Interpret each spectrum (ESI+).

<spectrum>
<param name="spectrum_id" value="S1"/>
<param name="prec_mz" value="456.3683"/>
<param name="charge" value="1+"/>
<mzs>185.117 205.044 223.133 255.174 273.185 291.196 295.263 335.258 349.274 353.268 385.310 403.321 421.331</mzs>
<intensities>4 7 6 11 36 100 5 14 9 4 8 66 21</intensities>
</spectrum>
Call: C26H50NO5+; most likely C26H46O5 as [M+NH4]+. No structure assigned. Much of the strong signal is not assigned to this ion. Retention 30.8 min.

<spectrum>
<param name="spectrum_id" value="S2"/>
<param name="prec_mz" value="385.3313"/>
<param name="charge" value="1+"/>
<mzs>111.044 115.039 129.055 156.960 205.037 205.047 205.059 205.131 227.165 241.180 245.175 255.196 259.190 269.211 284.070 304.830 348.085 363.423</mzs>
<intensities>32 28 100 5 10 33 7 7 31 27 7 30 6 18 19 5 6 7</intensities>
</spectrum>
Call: C23H45O4+; most likely C23H44O4 as [M+H]+. No structure assigned. Retention 30.9 min.
Peak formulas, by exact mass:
111.044 C6H7O2+
115.039 C5H7O3+
129.055 C6H9O3+
227.165 C13H23O3+
241.180 C14H25O3+
245.175 C13H25O4+
255.196 C15H27O3+
259.190 C14H27O4+
269.211 C16H29O3+

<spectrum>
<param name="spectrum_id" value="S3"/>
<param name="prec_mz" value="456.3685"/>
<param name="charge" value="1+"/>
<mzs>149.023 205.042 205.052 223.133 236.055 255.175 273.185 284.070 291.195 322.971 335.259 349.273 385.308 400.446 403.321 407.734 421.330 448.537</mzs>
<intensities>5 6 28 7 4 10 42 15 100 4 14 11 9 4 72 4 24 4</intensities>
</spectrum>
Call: C26H50NO5+; most likely C26H46O5 as [M+NH4]+. No structure assigned. Much of the strong signal is not assigned to this ion. Retention 31.3 min.

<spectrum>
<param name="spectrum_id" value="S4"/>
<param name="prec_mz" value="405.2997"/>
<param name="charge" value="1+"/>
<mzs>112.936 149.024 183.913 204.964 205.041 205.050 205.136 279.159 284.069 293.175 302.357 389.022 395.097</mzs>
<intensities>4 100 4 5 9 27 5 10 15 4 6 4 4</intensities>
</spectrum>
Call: Best ion formula, uncertain: C25H41O4+. Retention 31.8 min.
Peak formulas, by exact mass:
279.159 C16H23O4+
293.175 C17H25O4+

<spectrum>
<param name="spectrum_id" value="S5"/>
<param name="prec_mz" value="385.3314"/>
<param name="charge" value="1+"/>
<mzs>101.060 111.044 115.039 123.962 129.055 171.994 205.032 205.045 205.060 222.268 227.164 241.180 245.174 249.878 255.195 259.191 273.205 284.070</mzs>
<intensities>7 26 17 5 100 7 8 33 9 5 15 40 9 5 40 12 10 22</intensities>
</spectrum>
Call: C23H45O4+; most likely C23H44O4 as [M+H]+. No structure assigned. Likely class: Fatty Acyls. Retention 32.0 min.
Peak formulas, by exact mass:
101.060 C5H9O2+
111.044 C6H7O2+
115.039 C5H7O3+
129.055 C6H9O3+
227.164 C13H23O3+
241.180 C14H25O3+
245.174 C13H25O4+
255.195 C15H27O3+
259.191 C14H27O4+
273.205 C15H29O4+

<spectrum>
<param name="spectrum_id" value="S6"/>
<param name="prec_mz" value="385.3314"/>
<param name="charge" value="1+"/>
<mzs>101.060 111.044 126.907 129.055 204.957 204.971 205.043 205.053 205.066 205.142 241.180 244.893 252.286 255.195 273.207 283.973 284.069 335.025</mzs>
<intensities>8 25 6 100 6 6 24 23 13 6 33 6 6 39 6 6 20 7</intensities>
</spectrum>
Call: Candidate ion formulas, none certain: C23H45O4+, score 0.70. Top candidate: [M+H]+ of C23H44O4. Under C23H45O4+: fragments: 273.207 C15H29O4+, 255.195 C15H27O3+, 241.180 C14H25O3+, 129.055 C6H9O3+, 111.044 C6H7O2+, 101.060 C5H9O2+. Retention 32.5 min.

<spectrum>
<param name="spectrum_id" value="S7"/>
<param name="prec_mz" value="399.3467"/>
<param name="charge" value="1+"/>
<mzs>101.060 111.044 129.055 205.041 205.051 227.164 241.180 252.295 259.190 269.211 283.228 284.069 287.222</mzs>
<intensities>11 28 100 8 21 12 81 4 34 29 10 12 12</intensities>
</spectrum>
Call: Tentatively 6-O-(2-ethylhexyl) 1-O-(8-methylnonyl) hexanedioate, CCCCC(CC)COC(=O)CCCCC(=O)OCCCCCCCC(C)C or a related isomer (C24H46O4, [M+H]+). Likely class: Fatty Acyls. Retention 32.6 min.
Peak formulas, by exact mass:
101.060 C5H9O2+
111.044 C6H7O2+
129.055 C6H9O3+
227.164 C13H23O3+
241.180 C14H25O3+
259.190 C14H27O4+
269.211 C16H29O3+
287.222 C16H31O4+

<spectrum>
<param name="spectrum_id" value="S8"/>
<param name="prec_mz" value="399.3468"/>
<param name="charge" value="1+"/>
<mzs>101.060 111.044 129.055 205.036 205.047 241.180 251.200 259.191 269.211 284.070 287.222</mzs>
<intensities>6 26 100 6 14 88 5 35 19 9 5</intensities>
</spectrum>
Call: Tentatively 6-O-(2-ethylhexyl) 1-O-(8-methylnonyl) hexanedioate, CCCCC(CC)COC(=O)CCCCC(=O)OCCCCCCCC(C)C or a related isomer (C24H46O4, [M+H]+). Retention 33.1 min.
Peak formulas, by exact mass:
101.060 C5H9O2+
111.044 C6H7O2+
129.055 C6H9O3+
241.180 C14H25O3+
259.191 C14H27O4+
269.211 C16H29O3+
287.222 C16H31O4+

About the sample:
Source: Chlorella sorokiniana
MS platform: LTQ Orbitrap
Preparation in this study: Microalgal cultures extracted with ethyl acetate, methanol, butanol, butanol:dichloromethane (1:1) or acetonitrile; analysed by LC-MS on an LTQ Orbitrap.
Extract: ethyl acetate
Material: culture
Data set: Thesis - Chapter 3: Extraction Solvent
Tags: Microalgae
Accession: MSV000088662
